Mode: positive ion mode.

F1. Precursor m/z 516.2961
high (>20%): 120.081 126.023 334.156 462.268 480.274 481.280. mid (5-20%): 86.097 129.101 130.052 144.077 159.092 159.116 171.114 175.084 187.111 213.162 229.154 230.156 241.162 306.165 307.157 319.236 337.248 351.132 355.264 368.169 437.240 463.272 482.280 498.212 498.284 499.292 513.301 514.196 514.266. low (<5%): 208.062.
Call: C26H46NO7S+; most likely C26H45NO7S as [M+H]+. No structure assigned. Class: Steroids and steroid derivatives. Confidence 0.77. Eluted at 3.8 min.
Possible structures for C26H45NO7S [M+H]+ (probability): taurohyocholic acid, CC(CCC(=O)NCCS(=O)(=O)O)C1CCC2C3C(O)C(O)C4CC(O)CCC4(C)C3CCC12C 0.14 | CC(CCC(=O)NCCS(=O)(=O)O)C1CCC2C3(O)CCC4CC(O)CCC4(C)C3CC(O)C12C 0.06 | something else 0.80
Peak formulas, by exact mass: 86.097 C5H12N+ | 120.081 C8H10N+ | 159.116 C12H15+ | 187.111 C13H15O+ | 208.062 C7H14NO4S+ | 213.162 C16H21+ | 230.156 C12H24NOS+ | 241.162 C14H25OS+ | 307.157 C14H27O5S+ | 337.248 C24H33O+ (C2H13NO6S lost) | 462.268 C26H40NO4S+ (3 H2O lost) | 480.274 C26H42NO5S+ (2 H2O lost) | 498.284 C26H44NO6S+ (H2O lost)

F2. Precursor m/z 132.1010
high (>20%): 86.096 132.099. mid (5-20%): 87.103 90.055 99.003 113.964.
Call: Tentative formulas, best first: C6H14NO2+ (72% of fragment height). The first would be C6H13NO2 as [M+H]+. If C6H14NO2+: fragment formulas: 90.055 C3H8NO2+, 86.096 C5H12N+. Mass differences fit CH2O2 to 86.096. Eluted at 4.2 min.

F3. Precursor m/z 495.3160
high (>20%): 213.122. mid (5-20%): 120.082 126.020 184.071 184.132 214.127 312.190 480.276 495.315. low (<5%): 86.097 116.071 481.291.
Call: Ion formula probably C25H43N4O6+. Confidence 0.67. Eluted at 3.9 min.
Peak formulas, by exact mass: 116.071 C5H10NO2+ | 184.071 C7H10N3O3+ | 184.132 C10H18NO2+ | 213.122 C10H17N2O3+ | 312.190 C15H26N3O4+ (C10H17NO2 lost) | 495.315 C25H43N4O6+ precursor

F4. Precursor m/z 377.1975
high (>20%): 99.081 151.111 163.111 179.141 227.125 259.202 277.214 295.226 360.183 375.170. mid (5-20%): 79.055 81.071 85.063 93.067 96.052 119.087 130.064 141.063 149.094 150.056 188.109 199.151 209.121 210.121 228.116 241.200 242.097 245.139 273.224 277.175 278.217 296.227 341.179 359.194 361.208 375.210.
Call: Fragments with one fitting formula: 99.081 C6H11O+, 79.055 C6H7+. Eluted at 4.0 min.

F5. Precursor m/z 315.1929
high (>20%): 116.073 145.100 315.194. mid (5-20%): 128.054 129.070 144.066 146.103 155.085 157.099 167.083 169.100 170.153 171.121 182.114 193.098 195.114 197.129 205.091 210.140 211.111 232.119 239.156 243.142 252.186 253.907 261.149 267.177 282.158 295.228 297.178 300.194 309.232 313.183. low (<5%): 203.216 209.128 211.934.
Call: C20H27O3+; most likely C20H26O3 as [M+H]+. No structure assigned. Eluted at 4.1 min.

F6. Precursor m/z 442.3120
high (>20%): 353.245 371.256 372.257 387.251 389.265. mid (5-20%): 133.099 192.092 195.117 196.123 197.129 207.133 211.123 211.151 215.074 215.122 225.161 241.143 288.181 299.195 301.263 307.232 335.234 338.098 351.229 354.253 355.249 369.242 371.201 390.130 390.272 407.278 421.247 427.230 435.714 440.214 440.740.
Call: Ion formula probably C24H44NO6+. Class: Steroids and steroid derivatives. Confidence 0.83. Eluted at 4.1 min.
Possible structures for C24H40O6 [M+NH4]+ (probability): CC(CCC(=O)O)C1CCC2C3C(O)CC4CCC(O)C(O)C4(C)C3CC(O)C12C 0.06 | CC(CCC(=O)O)C1CCC2C3C(O)CC4C(O)CC(O)CC4(C)C3CC(O)C12C 0.03 | 1beta-Hydroxycholic acid, CC(CCC(=O)O)C1CCC2C3C(O)CC4CC(O)CC(O)C4(C)C3CC(O)C12C 0.03 | something else 0.88
Peak formulas, by exact mass: 195.117 C15H15+ | 225.161 C17H21+ | 241.143 C13H21O4+ | 288.181 C14H26NO5+ (C10H18O lost) | 353.245 C24H33O2+ (H11NO4 lost) | 371.256 C24H35O3+ (H9NO3 lost) | 389.265 C24H37O4+ (2 H2O + NH3 lost) | 407.278 C24H39O5+ (H2O + NH3 lost)

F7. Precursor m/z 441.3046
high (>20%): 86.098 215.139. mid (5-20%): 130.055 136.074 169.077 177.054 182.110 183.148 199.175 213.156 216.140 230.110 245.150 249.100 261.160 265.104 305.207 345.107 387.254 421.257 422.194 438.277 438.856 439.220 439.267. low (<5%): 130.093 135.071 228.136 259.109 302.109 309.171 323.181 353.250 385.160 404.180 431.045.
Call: Ion formula probably C22H41N4O5+. Confidence 0.57. Eluted at 3.8 min.
Peak formulas, by exact mass: 136.074 C8H10NO+ | 177.054 C10H9O3+ | 183.148 C10H19N2O+ | 215.139 C10H19N2O3+ | 245.150 C11H21N2O4+ (C11H20N2O lost) | 309.171 C17H25O5+ (C5H16N4 lost) | 323.181 C18H27O5+ (C4H14N4 lost)

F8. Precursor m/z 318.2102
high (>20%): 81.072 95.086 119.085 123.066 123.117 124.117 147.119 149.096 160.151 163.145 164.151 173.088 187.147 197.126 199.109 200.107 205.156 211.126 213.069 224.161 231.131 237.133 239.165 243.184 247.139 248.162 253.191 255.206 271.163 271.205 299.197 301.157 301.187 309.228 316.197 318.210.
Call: Ion formula probably C16H32NO3S+. This spectrum alone may not be enough to confirm it. Eluted at 4.0 min.

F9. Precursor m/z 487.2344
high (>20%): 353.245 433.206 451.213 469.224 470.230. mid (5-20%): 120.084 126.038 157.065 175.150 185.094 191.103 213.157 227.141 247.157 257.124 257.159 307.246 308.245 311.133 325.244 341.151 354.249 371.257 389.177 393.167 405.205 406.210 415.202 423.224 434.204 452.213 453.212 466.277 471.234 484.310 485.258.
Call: Tentative formulas, best first: C25H35N4O4S+ (84% of fragment height). Mass differences fit H2O to 469.224, 2 H2O to 451.213, 3 H2O to 433.206. Eluted at 4.1 min.

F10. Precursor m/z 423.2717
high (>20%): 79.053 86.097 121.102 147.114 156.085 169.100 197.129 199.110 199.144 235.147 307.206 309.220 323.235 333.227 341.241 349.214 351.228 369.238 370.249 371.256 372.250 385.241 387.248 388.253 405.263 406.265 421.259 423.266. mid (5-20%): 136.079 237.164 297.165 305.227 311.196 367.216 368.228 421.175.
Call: Mass differences fit H2O to 405.263, 2 H2O to 387.248, 3 H2O to 369.238. Fragments with one fitting formula: 121.102 C9H13+. Eluted at 4.0 min.

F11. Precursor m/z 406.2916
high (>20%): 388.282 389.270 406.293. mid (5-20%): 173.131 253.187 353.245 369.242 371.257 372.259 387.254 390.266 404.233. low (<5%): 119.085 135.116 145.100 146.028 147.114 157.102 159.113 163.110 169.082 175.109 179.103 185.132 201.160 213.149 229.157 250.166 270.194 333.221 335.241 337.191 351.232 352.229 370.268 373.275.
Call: Ion formula probably C24H40NO4+. Confidence 0.87. Eluted at 4.1 min.
Peak formulas, by exact mass: 119.085 C9H11+ | 135.116 C10H15+ | 145.100 C11H13+ | 163.110 C11H15O+ | 173.131 C13H17+ | 185.132 C14H17+ | 213.149 C12H21O3+ (C12H19NO lost) | 229.157 C16H21O+ (C8H19NO3 lost) | 353.245 C24H33O2+ (2 H2O + NH3 lost) | 371.257 C24H35O3+ (H2O + NH3 lost) | 388.282 C24H38NO3+ (H2O lost) | 389.270 C24H37O4+ (NH3 lost) | 406.293 C24H40NO4+ precursor

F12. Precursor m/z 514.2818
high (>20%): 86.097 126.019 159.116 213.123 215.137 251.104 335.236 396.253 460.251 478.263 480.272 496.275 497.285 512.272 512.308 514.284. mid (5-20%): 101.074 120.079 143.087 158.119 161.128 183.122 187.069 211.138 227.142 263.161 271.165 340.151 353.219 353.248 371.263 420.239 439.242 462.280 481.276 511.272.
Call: Ion formula probably C26H44NO7S+. Eluted at 4.0 min.

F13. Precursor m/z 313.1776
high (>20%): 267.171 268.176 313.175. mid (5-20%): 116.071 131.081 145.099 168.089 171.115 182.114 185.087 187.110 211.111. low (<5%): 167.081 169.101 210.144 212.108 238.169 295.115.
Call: C20H25O3+; most likely C20H24O3 as [M+H]+. No structure assigned. Confidence 0.81. Eluted at 4.1 min.
Peak formulas, by exact mass: 145.099 C11H13+ (C9H12O3 lost) | 169.101 C13H13+ (C7H12O3 lost) | 171.115 C13H15+ (C7H10O3 lost) | 187.110 C13H15O+ (C7H10O2 lost) | 211.111 C15H15O+ (C5H10O2 lost) | 267.171 C19H23O+ (CH2O2 lost) | 313.175 C20H25O3+ precursor

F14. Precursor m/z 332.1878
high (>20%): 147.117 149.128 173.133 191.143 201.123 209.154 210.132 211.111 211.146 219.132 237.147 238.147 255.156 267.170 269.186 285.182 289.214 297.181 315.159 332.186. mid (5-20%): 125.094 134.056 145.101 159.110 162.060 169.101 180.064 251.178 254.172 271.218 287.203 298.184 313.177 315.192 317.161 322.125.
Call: Ion formula probably C16H30NO4S+. This scan alone may not settle the call. Much of the strong signal is not assigned to this ion. Eluted at 4.0 min.

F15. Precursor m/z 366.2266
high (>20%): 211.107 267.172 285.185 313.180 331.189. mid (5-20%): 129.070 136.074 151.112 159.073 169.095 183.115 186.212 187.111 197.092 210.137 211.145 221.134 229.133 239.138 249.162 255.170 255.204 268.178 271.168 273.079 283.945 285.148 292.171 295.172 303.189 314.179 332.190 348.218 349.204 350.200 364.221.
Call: C20H32NO5+; most likely C20H28O5 as [M+NH4]+. No structure assigned. Confidence 0.74. Eluted at 3.9 min.
Peak formulas, by exact mass: 129.070 C10H9+ | 151.112 C10H15O+ | 183.115 C14H15+ (C6H17NO5 lost) | 187.111 C13H15O+ (C7H17NO4 lost) | 249.162 C19H21+ (CH11NO5 lost) | 267.172 C19H23O+ (CH9NO4 lost) | 271.168 C18H23O2+ (C2H9NO3 lost) | 285.148 C18H21O3+ (C2H11NO2 lost) | 285.185 C19H25O2+ (CH7NO3 lost) | 313.180 C20H25O3+ (2 H2O + NH3 lost) | 331.189 C20H27O4+ (H2O + NH3 lost)

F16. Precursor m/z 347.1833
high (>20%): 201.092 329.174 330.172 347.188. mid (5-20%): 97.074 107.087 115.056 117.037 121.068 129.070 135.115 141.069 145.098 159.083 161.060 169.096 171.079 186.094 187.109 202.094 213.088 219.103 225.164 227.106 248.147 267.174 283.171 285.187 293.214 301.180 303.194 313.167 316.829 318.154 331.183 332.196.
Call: Mass differences fit H2O to 329.174. Fragments with one fitting formula: 141.069 C11H9+, 129.070 C10H9+. Eluted at 4.1 min.

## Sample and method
Sample origin: Mus musculus
Instrument: maXis
Preparation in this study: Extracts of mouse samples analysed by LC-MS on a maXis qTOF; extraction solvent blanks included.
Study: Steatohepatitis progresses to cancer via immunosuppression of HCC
Keywords: HCC, NAFLD, NASH
